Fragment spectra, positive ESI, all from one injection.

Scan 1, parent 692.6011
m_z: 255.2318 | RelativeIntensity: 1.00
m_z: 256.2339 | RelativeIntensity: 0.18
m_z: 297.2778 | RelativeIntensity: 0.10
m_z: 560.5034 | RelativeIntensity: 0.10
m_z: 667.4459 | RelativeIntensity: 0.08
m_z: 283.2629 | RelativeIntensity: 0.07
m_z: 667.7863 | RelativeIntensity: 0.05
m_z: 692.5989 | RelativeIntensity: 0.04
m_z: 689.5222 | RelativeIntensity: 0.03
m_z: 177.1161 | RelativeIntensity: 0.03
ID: Candidate ion formulas, none certain: C39H82NO8+ (48% of fragment height). If C39H82NO8+: fragments: 560.5034 C36H66NO3+, 297.2778 C19H37O2+, 283.2629 C18H35O2+, 255.2318 C16H31O2+. Elutes at 746 s.

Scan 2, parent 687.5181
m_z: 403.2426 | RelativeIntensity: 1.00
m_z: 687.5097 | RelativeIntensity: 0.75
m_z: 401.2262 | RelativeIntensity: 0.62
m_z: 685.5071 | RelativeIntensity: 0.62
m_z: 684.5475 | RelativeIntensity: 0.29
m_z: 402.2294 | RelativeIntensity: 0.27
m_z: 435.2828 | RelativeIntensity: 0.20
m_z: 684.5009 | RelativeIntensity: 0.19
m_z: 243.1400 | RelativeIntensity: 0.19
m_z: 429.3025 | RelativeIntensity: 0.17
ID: No annotation. Elutes at 726 s.

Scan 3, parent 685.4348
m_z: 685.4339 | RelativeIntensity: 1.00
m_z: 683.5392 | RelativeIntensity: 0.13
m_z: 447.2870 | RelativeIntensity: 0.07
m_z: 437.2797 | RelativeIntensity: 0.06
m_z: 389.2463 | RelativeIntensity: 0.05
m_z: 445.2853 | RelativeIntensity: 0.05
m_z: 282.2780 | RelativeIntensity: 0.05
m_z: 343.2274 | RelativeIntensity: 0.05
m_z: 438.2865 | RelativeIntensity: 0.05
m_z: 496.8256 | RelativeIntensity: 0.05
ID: The ion is C42H63NaO4P+. This ion alone may not settle the call. Elutes at 754 s.

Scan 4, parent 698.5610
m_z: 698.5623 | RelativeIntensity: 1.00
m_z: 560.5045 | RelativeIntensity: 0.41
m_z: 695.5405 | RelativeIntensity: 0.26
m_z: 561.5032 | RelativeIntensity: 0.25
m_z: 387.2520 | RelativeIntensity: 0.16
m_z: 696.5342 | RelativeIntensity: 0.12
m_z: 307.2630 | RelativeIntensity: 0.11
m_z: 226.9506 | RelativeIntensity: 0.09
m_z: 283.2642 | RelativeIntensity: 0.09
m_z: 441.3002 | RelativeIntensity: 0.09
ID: No annotation. Elutes at 747 s.

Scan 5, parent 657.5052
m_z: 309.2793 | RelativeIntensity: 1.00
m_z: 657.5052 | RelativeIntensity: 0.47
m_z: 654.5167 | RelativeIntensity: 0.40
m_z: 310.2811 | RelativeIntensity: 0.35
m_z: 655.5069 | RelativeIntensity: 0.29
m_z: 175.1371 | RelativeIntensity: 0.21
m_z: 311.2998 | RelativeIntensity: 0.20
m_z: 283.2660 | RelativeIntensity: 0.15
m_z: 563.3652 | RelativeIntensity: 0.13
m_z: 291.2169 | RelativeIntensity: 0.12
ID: No annotation. Elutes at 732 s.

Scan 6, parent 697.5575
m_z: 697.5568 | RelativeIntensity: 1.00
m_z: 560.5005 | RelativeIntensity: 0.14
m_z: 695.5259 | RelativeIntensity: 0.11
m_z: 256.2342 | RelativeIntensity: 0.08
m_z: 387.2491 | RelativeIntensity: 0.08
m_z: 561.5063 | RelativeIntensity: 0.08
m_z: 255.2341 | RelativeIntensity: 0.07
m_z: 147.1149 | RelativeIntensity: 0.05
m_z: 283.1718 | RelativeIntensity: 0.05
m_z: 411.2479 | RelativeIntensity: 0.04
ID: No confident match or formula. Elutes at 746 s.

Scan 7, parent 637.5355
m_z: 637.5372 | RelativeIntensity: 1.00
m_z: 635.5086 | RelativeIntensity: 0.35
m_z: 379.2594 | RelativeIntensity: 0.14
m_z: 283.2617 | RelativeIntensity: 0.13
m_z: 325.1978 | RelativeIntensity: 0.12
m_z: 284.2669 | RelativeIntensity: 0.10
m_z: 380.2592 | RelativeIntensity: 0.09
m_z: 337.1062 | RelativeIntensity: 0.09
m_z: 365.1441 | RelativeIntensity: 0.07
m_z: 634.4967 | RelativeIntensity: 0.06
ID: Best ion formula, uncertain: C39H73O6+. This scan alone may not settle the call. Elutes at 729 s.

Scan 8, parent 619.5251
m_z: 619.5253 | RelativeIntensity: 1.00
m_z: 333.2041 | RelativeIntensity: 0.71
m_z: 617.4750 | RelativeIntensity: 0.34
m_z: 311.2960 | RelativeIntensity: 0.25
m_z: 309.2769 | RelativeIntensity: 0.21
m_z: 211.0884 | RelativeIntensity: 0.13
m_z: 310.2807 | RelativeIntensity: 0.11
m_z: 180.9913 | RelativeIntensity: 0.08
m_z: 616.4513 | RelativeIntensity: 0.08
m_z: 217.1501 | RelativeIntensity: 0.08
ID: Best ion formula, uncertain: C39H71O5+. This scan alone may not settle the call. Elutes at 739 s.

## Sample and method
Source: Homo sapiens
MS platform: maXis
Study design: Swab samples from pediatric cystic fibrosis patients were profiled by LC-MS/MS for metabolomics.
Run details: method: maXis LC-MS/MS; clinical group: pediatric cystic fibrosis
Dataset: Pediatric CF samples
Keywords: Cystic fibrosis, pediatric
Accession: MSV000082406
